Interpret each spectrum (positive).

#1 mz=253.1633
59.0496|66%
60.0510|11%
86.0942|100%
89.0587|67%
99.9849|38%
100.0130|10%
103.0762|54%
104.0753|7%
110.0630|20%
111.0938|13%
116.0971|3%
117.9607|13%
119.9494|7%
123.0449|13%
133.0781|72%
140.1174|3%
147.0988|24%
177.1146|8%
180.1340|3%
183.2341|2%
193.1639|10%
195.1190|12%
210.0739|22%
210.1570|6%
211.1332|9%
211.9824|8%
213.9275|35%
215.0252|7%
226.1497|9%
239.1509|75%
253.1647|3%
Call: By mass alone: 89.0587 C4H9O2+, 59.0496 C3H7O+. No confident formula. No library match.

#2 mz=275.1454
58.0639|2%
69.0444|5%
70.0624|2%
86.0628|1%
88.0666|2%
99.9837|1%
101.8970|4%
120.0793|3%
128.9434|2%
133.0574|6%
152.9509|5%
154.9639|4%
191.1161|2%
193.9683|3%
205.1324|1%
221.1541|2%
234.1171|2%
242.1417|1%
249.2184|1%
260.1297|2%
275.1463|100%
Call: By mass alone: 120.0793 C8H10N+, 69.0444 C3H5N2+, 58.0639 C3H8N+. No confident formula. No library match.

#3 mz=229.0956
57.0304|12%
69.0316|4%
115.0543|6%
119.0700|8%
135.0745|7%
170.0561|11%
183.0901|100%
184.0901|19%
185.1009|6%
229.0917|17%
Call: Best ion formula, uncertain: C13H13N2O2+. This spectrum alone may not be enough to confirm it.
Ranked candidates for C13H12N2O2 [M+H]+: CC1=NC(C(=O)O)Cc2c1[nH]c1ccccc21, p=43% | not listed, p=57%
Peaks: 183.0901 C12H11N2+

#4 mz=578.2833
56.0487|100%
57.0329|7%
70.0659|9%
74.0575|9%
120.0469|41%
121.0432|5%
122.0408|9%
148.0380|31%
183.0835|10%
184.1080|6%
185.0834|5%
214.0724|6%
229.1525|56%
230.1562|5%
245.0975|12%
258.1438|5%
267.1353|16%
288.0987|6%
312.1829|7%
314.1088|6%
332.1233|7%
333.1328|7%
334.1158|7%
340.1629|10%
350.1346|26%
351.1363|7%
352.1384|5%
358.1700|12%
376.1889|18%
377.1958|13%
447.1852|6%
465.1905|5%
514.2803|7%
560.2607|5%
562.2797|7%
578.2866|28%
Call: By mass alone: 57.0329 C3H5O+, 56.0487 C3H6N+. No confident formula. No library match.

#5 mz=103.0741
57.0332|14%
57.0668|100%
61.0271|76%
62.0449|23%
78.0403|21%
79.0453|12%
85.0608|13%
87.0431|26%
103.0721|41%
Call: Mass differences fit C3H6 to 61.0271, C2H6O to 57.0332. By mass alone: 87.0431 C4H7O2+, 61.0271 C2H5O2+, 57.0332 C3H5O+. No confident formula. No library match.

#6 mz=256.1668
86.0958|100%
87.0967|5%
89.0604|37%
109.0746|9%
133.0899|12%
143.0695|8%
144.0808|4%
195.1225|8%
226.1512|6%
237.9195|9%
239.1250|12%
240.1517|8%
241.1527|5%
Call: By mass alone: 86.0958 C5H12N+. No confident formula. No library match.

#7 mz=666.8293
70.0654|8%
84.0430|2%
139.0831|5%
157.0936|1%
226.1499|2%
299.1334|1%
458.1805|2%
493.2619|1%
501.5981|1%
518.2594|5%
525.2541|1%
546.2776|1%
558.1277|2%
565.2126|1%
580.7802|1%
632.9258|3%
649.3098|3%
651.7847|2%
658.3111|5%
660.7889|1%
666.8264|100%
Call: By mass alone: 84.0430 C4H6NO+, 70.0654 C4H8N+. No confident formula. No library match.

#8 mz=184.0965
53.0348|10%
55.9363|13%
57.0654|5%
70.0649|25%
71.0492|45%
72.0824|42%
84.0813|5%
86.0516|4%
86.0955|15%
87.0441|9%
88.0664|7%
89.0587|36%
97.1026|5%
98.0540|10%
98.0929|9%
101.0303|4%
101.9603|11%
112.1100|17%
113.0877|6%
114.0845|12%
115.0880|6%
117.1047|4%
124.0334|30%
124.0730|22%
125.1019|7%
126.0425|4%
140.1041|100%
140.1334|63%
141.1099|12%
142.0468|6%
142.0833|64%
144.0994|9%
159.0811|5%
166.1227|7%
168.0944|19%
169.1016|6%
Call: C9H14NO3+; most likely C9H13NO3 as [M+H]+. No structure assigned. Much of the strong signal is not assigned to this ion.

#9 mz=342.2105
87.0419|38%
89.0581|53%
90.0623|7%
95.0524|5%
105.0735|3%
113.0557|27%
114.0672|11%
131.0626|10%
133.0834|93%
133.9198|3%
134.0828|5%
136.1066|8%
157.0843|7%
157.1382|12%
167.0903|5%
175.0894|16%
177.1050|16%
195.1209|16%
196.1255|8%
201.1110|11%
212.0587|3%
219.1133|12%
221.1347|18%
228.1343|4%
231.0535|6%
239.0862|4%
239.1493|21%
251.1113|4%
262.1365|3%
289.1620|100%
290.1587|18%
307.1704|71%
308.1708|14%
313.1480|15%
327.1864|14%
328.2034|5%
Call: Mass differences fit H2O + NH3 to 307.1704. By mass alone: 89.0581 C4H9O2+. No confident formula. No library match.

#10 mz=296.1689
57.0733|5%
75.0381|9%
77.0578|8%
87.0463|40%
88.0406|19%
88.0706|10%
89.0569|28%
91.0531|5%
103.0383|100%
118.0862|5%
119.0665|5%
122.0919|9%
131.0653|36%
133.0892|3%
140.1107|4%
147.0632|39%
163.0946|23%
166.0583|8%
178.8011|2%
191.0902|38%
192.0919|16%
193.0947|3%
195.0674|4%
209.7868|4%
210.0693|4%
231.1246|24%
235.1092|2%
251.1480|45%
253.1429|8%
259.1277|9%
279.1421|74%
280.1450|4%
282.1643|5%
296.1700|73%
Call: By mass alone: 103.0383 C4H7O3+, 91.0531 C7H7+. No confident formula. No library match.

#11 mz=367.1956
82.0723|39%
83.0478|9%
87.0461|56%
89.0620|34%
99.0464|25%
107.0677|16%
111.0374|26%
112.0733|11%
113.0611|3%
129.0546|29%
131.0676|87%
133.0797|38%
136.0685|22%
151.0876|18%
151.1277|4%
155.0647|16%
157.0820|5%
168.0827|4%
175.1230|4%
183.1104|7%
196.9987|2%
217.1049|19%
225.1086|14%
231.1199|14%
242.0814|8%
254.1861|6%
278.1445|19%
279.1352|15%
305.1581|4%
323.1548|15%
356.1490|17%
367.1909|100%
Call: Best ion formula, uncertain: C16H31O9+. Much of the strong signal is not assigned to this ion.

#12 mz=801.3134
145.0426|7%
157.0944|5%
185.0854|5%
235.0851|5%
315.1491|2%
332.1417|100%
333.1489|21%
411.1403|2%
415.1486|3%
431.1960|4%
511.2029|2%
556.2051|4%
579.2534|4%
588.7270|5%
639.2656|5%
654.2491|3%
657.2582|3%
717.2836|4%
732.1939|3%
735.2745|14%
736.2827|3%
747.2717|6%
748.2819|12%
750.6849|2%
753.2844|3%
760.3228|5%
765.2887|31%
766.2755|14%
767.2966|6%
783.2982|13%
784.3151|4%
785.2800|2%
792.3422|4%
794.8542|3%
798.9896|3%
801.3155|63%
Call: Mass differences fit H2O to 783.2982, 2 H2O to 765.2887. No confident formula. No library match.

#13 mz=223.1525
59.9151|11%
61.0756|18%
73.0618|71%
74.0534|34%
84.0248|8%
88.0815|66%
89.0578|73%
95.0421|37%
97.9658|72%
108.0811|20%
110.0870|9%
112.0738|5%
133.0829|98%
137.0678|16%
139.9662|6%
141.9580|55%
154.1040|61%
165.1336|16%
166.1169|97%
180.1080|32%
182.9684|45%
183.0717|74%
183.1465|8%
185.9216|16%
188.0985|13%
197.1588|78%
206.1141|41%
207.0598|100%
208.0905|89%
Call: By mass alone: 89.0578 C4H9O2+, 61.0756 C2H9N2+. No confident formula. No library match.

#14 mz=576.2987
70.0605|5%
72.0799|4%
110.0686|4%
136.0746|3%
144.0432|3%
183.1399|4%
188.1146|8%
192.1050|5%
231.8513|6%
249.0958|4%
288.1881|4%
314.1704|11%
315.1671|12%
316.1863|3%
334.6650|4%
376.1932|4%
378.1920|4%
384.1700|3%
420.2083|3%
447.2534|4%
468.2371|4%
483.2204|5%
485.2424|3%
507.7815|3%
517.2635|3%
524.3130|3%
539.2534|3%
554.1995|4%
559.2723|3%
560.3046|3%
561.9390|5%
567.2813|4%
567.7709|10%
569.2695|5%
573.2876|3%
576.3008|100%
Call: Mass differences fit C5H7NO3 to 447.2534. By mass alone: 136.0746 C8H10NO+, 72.0799 C4H10N+. No confident formula. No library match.

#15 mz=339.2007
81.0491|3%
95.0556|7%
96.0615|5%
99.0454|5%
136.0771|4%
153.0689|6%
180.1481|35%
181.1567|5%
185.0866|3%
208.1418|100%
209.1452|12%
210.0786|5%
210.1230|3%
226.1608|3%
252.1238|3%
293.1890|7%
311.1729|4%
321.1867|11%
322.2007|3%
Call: C16H27N4O4+; most likely C16H26N4O4 as [M+H]+. No structure assigned.
Peaks: 321.1867 C16H25N4O3+ | 208.1418 C11H18N3O+ | 181.1567 C12H21O+ | 180.1481 C10H18N3+ | 153.0689 C12H9+
